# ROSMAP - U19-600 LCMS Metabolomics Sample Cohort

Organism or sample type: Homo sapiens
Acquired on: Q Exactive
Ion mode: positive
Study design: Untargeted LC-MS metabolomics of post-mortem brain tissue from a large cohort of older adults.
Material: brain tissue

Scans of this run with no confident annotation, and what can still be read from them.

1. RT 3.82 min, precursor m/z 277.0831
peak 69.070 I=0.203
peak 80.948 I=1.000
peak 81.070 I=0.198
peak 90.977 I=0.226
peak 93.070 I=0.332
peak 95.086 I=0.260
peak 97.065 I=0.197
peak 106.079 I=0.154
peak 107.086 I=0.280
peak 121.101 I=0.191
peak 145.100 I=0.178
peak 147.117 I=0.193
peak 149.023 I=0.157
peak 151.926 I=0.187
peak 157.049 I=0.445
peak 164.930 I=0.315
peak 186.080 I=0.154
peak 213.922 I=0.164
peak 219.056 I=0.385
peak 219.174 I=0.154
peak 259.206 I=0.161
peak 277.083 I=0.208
Ion formula probably C13H18KO4+. Another ion of the same compound would help confirm this.

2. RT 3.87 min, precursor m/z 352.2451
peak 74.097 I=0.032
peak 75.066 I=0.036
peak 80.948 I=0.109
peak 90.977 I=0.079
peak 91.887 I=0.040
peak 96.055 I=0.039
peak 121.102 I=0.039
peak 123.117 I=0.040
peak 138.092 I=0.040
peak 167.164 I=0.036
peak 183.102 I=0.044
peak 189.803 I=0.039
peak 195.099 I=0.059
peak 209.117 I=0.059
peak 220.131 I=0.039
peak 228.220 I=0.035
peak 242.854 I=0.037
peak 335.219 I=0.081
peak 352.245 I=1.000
Composition C18H35NNaO4+; not identified further. Another ion of the same compound would help confirm this.

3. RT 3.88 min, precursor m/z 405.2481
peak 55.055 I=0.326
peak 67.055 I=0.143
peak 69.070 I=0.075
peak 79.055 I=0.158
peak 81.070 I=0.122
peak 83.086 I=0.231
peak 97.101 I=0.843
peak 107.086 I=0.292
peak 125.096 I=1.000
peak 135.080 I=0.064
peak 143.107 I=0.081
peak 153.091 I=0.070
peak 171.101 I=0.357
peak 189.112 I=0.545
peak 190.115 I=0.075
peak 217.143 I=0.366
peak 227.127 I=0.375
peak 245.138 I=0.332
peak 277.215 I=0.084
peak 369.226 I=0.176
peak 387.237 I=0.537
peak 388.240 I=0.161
Ion formula probably C20H37O8+.
Fragment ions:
  387.237 C20H35O7+ (H2O lost)
  245.138 C12H21O5+
  227.127 C12H19O4+
  217.143 C11H21O4+
  189.112 C9H17O4+
  171.101 C9H15O3+
  153.091 C9H13O2+
  143.107 C8H15O2+
  135.080 C9H11O+
  125.096 C8H13O+
  107.086 C8H11+
  97.101 C7H13+
  83.086 C6H11+
  81.070 C6H9+
  79.055 C6H7+
  69.070 C5H9+
  67.055 C5H7+
  55.055 C4H7+

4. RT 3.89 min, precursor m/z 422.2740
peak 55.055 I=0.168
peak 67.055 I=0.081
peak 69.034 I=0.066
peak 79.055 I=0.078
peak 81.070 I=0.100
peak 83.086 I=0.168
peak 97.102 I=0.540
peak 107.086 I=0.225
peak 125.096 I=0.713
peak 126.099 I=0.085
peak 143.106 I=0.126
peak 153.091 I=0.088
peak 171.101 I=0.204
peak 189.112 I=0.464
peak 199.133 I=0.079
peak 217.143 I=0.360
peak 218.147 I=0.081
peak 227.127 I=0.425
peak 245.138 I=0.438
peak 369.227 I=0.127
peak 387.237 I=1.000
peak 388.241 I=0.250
Ion formula probably C20H40NO8+.
Fragment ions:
  387.237 C20H35O7+ (H2O + NH3 lost)
  369.227 C20H33O6+ (2 H2O + NH3 lost)
  245.138 C12H21O5+
  227.127 C12H19O4+
  217.143 C11H21O4+
  199.133 C11H19O3+
  189.112 C9H17O4+
  171.101 C9H15O3+
  153.091 C9H13O2+
  143.106 C8H15O2+
  125.096 C8H13O+
  107.086 C8H11+
  97.102 C7H13+
  83.086 C6H11+
  81.070 C6H9+
  79.055 C6H7+
  69.034 C4H5O+
  67.055 C5H7+
  55.055 C4H7+

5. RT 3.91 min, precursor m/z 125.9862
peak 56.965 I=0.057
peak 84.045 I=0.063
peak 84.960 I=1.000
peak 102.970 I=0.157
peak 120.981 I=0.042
Likely calcium adduct ion: CaC3H4NO2+. Confidence 0.65.

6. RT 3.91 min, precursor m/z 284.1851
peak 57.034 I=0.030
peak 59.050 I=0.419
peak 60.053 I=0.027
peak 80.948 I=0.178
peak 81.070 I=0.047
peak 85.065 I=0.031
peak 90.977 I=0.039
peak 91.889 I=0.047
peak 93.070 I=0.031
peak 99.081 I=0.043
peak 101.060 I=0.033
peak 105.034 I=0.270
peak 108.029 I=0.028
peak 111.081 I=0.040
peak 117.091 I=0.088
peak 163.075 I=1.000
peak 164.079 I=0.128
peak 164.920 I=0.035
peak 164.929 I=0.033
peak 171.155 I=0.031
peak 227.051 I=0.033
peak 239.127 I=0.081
Ion formula probably C15H26NO4+. Much of the strong signal is not assigned to this ion.

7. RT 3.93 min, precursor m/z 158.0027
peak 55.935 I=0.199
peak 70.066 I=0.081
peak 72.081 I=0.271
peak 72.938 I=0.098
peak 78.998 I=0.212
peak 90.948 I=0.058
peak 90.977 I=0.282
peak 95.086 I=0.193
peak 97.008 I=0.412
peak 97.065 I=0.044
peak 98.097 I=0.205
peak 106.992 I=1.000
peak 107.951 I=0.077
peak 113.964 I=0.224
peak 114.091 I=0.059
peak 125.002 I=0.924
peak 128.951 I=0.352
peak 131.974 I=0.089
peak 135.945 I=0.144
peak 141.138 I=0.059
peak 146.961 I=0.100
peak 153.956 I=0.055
No formula scored well. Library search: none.

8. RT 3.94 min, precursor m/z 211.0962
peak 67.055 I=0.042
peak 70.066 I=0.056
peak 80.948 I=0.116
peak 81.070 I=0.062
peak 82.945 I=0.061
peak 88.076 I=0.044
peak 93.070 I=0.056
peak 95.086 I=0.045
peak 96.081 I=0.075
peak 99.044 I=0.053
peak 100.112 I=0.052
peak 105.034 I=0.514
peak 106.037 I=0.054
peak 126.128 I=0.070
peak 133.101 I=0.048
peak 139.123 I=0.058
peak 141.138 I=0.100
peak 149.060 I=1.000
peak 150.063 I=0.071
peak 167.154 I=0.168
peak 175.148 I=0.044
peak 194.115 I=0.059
Likely formula C11H14O4 ([M+H]+, ion C11H15O4+). This scan alone may not settle the call. Confidence 0.76.
Ranked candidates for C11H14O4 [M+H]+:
  2-(2-Hydroxyethoxy)ethyl benzoate, O=C(OCCOCCO)c1ccccc1 0.20
  something else 0.80
Fragment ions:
  149.060 C9H9O2+ (C2H6O2 lost)
  133.101 C10H13+ (CH2O4 lost)
  105.034 C7H5O+
  99.044 C5H7O2+
  95.086 C7H11+
  93.070 C7H9+
  81.070 C6H9+
  67.055 C5H7+

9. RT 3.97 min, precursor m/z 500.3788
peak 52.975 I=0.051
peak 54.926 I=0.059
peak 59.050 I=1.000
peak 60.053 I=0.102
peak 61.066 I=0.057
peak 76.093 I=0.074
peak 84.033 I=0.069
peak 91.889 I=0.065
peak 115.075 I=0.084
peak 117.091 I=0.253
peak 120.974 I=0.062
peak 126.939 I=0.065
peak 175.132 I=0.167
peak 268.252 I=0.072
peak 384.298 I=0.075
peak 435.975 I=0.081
[M+NH4]+ of C24H50O9, probably PPG (8), CC(O)COC(C)COC(C)COC(C)COC(C)COC(C)COC(C)COC(C)CO. This scan alone may not settle the call. Confidence 0.84.
Ranked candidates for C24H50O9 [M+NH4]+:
  PPG (8), CC(O)COC(C)COC(C)COC(C)COC(C)COC(C)COC(C)COC(C)CO 0.84
  something else 0.16
Fragment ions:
  175.132 C9H19O3+
  117.091 C6H13O2+
  115.075 C6H11O2+
  59.050 C3H7O+

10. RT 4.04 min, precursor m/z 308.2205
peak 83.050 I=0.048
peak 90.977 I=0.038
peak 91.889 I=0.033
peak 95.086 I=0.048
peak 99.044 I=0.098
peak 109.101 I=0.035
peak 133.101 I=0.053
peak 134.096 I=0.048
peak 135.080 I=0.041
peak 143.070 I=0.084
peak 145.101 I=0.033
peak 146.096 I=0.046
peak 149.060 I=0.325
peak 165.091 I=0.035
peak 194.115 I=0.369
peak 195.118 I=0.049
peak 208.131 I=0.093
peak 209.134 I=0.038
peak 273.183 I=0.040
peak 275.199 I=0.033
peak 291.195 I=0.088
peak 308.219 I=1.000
Precursor loses NH3 to 291.195, H2O + NH3 to 273.183. Fragments with one fitting formula: 165.091 C10H13O2+, 146.096 C10H12N+, 145.101 C11H13+, 143.070 C7H11O3+, 135.080 C9H11O+, 134.096 C9H12N+, 133.101 C10H13+, 109.101 C8H13+, 99.044 C5H7O2+, 95.086 C7H11+, 83.050 C5H7O+. No formula scored well. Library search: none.

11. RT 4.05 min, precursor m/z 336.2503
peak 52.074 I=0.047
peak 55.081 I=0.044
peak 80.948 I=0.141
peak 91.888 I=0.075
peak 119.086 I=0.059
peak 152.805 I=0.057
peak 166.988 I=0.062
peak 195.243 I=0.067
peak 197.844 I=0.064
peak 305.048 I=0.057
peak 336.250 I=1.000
Composition C18H35NNaO3+; not identified further. Another ion of the same compound would help confirm this.

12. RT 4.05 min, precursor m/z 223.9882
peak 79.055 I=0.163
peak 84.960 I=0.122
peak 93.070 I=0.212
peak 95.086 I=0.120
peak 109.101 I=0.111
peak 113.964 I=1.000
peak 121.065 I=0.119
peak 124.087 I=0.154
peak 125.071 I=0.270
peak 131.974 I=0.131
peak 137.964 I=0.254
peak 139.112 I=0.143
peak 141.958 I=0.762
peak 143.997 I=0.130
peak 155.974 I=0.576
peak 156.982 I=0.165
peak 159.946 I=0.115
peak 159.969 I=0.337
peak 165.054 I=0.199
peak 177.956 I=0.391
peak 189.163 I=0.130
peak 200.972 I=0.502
Reads as inorganic or metal-containing ion. Confidence 0.80.

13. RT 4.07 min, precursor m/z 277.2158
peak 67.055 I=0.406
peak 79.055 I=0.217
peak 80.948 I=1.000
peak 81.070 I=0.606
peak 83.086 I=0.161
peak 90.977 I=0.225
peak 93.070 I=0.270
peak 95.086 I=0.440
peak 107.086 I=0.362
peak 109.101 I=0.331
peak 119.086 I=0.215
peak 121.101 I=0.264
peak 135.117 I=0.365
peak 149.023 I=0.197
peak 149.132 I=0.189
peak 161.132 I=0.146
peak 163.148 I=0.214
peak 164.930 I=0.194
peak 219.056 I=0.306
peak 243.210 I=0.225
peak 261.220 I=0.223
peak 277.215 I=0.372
Composition C18H29O2+; not identified further. Confidence 1.00.
Fragment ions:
  277.215 C18H29O2+ (precursor)
  163.148 C12H19+
  161.132 C12H17+
  149.132 C11H17+
  135.117 C10H15+
  121.101 C9H13+
  119.086 C9H11+
  109.101 C8H13+
  107.086 C8H11+
  95.086 C7H11+
  93.070 C7H9+
  83.086 C6H11+
  81.070 C6H9+
  79.055 C6H7+
  67.055 C5H7+

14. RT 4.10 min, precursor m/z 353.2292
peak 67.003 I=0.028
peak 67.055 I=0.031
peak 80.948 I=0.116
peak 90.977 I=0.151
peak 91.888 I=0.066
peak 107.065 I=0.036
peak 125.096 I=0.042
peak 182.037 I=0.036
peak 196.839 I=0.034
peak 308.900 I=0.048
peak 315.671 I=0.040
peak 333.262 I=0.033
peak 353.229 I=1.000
Composition C18H34NaO5+; not identified further. Another ion of the same compound would help confirm this.

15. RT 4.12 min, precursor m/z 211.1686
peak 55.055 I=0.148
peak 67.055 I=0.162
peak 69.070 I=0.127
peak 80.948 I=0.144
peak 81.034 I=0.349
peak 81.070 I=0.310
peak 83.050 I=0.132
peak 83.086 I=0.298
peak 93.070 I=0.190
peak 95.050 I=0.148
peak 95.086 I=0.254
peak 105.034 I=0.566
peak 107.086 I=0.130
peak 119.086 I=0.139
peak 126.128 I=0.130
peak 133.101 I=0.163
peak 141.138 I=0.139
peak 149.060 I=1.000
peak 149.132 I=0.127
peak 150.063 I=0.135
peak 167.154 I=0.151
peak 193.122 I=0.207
Likely formula C13H22O2 ([M+H]+, ion C13H23O2+). Confidence 0.75.
Fragment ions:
  149.132 C11H17+ (C2H6O2 lost)
  133.101 C10H13+ (C3H10O2 lost)
  107.086 C8H11+
  95.086 C7H11+
  95.050 C6H7O+
  93.070 C7H9+
  83.086 C6H11+
  83.050 C5H7O+
  81.070 C6H9+
  81.034 C5H5O+
  69.070 C5H9+
  67.055 C5H7+
  55.055 C4H7+

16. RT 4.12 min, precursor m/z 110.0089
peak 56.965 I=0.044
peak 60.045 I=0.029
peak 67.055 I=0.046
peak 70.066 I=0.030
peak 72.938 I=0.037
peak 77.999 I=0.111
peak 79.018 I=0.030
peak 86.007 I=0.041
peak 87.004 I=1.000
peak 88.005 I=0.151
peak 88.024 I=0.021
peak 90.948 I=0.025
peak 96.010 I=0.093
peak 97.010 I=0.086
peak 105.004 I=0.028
Likely magnesium adduct ion: MgC3H4NO2+. Confidence 0.94.

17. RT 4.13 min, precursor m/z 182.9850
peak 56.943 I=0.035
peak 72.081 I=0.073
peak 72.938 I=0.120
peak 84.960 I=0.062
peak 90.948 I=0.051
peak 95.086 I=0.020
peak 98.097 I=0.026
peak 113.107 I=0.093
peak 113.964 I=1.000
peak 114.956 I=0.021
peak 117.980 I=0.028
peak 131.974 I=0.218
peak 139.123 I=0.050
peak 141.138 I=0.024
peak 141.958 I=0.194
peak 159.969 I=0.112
Reads as inorganic or metal-containing ion. Confidence 0.80.

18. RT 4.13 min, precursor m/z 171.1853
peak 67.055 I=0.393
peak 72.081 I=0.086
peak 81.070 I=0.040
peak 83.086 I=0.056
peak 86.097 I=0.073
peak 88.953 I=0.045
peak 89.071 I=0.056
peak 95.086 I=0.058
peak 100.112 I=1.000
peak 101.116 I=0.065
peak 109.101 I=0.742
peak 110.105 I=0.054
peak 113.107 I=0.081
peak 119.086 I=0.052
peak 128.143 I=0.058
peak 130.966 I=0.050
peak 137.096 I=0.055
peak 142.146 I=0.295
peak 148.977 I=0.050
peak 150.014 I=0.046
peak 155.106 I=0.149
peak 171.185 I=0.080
Likely formula C10H22N2 ([M+H]+, ion C10H23N2+). Confidence 0.84.
Fragment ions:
  171.185 C10H23N2+ (precursor)
  128.143 C8H18N+ (C2H5N lost)
  113.107 C6H13N2+ (C4H10 lost)
  100.112 C6H14N+ (C4H9N lost)
  86.097 C5H12N+ (C5H11N lost)
  83.086 C6H11+ (C4H12N2 lost)
  81.070 C6H9+ (C4H14N2 lost)
  72.081 C4H10N+ (C6H13N lost)
  67.055 C5H7+

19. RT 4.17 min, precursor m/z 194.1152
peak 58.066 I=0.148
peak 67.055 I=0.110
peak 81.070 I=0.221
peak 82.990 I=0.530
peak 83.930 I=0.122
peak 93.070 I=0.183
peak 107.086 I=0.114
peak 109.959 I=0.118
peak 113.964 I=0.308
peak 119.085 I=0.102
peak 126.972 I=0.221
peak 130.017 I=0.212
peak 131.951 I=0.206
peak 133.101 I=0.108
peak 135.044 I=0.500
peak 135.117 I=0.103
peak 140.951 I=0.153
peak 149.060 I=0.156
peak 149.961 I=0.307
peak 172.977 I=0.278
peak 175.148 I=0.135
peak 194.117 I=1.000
Reads as inorganic or metal-containing ion. This scan alone may not settle the call. Confidence 0.78.

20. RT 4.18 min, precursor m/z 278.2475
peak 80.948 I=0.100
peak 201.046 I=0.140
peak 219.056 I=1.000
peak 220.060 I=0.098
Ion formula probably C18H32NO+. This scan alone may not settle the call. Much of the strong signal is not assigned to this ion.

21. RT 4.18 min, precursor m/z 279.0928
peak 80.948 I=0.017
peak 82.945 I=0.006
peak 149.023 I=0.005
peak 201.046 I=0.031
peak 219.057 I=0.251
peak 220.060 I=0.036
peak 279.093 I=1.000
Ion formula probably C18H16OP+.

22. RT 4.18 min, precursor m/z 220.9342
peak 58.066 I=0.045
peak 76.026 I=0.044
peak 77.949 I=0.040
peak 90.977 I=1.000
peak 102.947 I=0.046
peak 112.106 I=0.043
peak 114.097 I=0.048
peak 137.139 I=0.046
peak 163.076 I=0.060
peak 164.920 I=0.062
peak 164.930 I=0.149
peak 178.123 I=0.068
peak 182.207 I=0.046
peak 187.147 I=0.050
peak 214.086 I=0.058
Reads as inorganic or metal-containing ion. Confidence 0.80.
